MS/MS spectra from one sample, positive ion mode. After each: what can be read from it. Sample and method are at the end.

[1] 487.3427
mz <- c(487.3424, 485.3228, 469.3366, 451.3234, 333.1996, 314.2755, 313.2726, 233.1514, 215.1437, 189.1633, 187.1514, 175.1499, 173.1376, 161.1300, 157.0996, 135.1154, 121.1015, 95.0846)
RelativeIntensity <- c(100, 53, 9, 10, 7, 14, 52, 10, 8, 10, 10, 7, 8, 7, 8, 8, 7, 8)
Tentative composition C30H47O5+. Eluted at 233 s.

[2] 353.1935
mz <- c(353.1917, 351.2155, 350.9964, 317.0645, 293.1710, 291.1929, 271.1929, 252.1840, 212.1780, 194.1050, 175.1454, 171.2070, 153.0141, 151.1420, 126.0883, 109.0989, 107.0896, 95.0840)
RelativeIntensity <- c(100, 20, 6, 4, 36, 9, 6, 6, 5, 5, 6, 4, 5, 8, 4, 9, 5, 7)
Tentative composition C17H30NaO6+. Eluted at 231 s.

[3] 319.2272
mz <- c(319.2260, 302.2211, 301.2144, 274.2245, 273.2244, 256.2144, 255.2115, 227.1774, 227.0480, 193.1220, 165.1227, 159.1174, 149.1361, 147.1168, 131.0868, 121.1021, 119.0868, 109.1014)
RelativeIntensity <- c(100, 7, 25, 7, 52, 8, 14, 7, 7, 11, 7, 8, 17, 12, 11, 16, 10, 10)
Ion formula C20H31O3+; adduct and structure open. Eluted at 231 s.

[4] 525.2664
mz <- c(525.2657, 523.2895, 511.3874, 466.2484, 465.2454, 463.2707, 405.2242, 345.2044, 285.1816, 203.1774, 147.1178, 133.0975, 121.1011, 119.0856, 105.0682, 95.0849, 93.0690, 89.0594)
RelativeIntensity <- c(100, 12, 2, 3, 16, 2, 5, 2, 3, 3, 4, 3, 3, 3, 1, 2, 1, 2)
assignment <- c("C25H42NaO10+ (precursor)", NA, NA, NA, "C23H38NaO8+ loss of C2H4O2", NA, "C21H34NaO6+", "C19H30NaO4+", "C17H26NaO2+", NA, NA, NA, "C9H13+", "C9H11+", NA, "C7H11+", "C7H9+", "C4H9O2+")
Tentative composition C25H42NaO10+. This scan alone may not settle the call. (p = 0.80). Eluted at 235 s.

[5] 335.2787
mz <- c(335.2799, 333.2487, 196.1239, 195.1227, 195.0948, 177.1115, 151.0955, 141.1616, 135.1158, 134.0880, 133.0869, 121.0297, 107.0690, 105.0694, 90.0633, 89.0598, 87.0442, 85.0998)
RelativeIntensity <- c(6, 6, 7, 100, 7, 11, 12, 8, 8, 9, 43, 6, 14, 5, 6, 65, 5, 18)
assignment <- c("C18H39O5+ (precursor)", NA, NA, "C8H19O5+", NA, NA, "C6H15O4+", NA, "C10H15+", NA, NA, NA, NA, "C8H9+", NA, NA, "C4H7O2+", NA)
Likely formula C18H38O5 ([M+H]+, ion C18H39O5+). This scan alone may not settle the call. (p = 0.81). Eluted at 243 s.
Possible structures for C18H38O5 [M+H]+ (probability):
2-[2-[2-(2-decoxyethoxy)ethoxy]ethoxy]ethanol, CCCCCCCCCCOCCOCCOCCOCCO: 0.27
2-[2-[2-[2-(3-methylnonoxy)ethoxy]ethoxy]ethoxy]ethanol, CCCCCCC(C)CCOCCOCCOCCOCCO: 0.05
2-[2-[2-[2-(2-methylnonoxy)ethoxy]ethoxy]ethoxy]ethanol, CCCCCCCC(C)COCCOCCOCCOCCO: 0.05
2-[2-[2-[2-(6-methylnonoxy)ethoxy]ethoxy]ethoxy]ethanol, CCCC(C)CCCCCOCCOCCOCCOCCO: 0.03
2-[2-[2-[2-(4-methylnonoxy)ethoxy]ethoxy]ethoxy]ethanol, CCCCCC(C)CCCOCCOCCOCCOCCO: 0.03
not listed: 0.57

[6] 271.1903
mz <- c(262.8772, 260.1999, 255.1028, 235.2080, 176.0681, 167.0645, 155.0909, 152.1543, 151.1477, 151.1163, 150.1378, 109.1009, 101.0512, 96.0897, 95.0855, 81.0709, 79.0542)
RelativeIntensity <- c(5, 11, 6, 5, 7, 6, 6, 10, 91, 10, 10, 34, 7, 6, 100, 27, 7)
assignment <- c(NA, NA, NA, NA, NA, NA, NA, NA, "C11H19+", NA, NA, "C8H13+", NA, NA, "C7H11+", NA, "C6H7+")
Ion formula C15H27O4+; adduct and structure open. This scan alone may not settle the call. (p = 0.93). Eluted at 243 s.

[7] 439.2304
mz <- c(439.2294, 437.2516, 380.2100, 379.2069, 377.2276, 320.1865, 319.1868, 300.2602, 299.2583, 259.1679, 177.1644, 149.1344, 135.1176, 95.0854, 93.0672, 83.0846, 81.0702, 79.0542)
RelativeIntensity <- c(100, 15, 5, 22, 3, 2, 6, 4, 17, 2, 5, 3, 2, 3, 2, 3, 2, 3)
Likely formula C21H36O8 ([M+Na]+, ion C21H36NaO8+). Eluted at 231 s.

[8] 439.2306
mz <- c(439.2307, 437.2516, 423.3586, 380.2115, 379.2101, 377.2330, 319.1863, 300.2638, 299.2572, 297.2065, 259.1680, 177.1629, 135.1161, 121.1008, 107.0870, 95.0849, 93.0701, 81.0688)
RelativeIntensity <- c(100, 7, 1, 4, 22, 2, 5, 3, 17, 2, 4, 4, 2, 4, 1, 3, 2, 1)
assignment <- c("C21H36NaO8+ (precursor)", NA, NA, NA, "C19H32NaO6+ loss of C2H4O2", NA, NA, NA, "C18H35O3+", "C17H29O4+", NA, "C13H21+", "C10H15+", "C9H13+", NA, "C7H11+", "C7H9+", NA)
Tentative composition C21H36NaO8+. This scan alone may not settle the call. (p = 0.81). Eluted at 232 s.

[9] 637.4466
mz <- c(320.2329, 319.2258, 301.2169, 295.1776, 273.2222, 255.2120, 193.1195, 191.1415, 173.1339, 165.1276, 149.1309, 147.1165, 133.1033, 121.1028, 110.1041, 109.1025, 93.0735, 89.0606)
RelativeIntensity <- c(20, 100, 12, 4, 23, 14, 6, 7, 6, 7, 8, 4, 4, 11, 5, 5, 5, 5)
Possibly a dimer of the ion at 319.2258. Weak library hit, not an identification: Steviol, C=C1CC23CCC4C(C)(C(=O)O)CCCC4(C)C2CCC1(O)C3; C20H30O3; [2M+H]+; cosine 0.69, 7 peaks. No formula scored well. Low-mass fragments fit 165.1276 C11H17O+. Eluted at 231 s.

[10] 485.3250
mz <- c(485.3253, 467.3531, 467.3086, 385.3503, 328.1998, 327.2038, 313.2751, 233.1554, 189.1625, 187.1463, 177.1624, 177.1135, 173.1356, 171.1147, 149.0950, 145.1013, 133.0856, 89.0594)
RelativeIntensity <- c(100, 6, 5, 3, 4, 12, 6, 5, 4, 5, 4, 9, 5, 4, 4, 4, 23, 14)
Tentative composition C30H45O5+. Eluted at 237 s.

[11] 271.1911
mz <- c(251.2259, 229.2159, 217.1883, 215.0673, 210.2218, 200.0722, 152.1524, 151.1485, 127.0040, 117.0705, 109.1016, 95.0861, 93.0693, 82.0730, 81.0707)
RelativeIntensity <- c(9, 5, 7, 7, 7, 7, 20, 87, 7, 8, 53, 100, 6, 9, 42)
assignment <- c(NA, NA, NA, NA, NA, NA, NA, "C11H19+", NA, "C9H9+", "C8H13+", "C7H11+", "C7H9+", NA, "C6H9+")
Tentative composition C15H27O4+. This scan alone may not settle the call. (p = 0.79). Eluted at 241 s.

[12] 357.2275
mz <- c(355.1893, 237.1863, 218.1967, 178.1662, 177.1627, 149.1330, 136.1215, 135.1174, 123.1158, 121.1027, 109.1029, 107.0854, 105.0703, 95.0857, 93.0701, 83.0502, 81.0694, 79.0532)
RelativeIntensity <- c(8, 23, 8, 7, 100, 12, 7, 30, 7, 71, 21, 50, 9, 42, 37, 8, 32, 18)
Ion formula C19H33O6+; adduct and structure open. This scan alone may not settle the call. Eluted at 232 s.

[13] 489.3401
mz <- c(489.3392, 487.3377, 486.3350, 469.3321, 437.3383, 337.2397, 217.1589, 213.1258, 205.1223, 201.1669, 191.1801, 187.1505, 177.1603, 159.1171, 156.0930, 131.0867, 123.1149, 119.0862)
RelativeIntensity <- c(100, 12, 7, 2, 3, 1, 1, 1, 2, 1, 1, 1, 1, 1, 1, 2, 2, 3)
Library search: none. No formula scored well. Low-mass fragments fit 159.1171 C12H15+, 119.0862 C9H11+. Eluted at 237 s.

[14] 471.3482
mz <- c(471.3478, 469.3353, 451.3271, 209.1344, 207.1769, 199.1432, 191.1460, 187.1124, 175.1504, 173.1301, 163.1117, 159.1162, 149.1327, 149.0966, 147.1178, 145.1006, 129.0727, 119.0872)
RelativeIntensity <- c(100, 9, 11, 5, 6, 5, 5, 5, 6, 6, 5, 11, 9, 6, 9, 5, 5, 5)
Tentative composition C30H47O4+. Eluted at 232 s.

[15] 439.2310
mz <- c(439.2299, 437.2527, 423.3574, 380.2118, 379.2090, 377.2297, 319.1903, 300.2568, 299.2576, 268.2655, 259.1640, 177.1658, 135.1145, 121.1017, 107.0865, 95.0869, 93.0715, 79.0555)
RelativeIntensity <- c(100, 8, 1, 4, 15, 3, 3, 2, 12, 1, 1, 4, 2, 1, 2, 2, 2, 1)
assignment <- c("C21H36NaO8+ (precursor)", NA, NA, NA, "C19H32NaO6+ loss of C2H4O2", "C20H34NaO5+ loss of CH2O3", "C19H27O4+", NA, "C18H35O3+", NA, NA, NA, NA, "C9H13+", "C8H11+", NA, NA, NA)
Tentative composition C21H36NaO8+. This scan alone may not settle the call. (p = 0.81). Eluted at 233 s.

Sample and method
Organism: Homo sapiens
MS platform: maXis
Material: feces (swab extract)
Extract: 90% ethanol
Data set: AMG 500 09202016
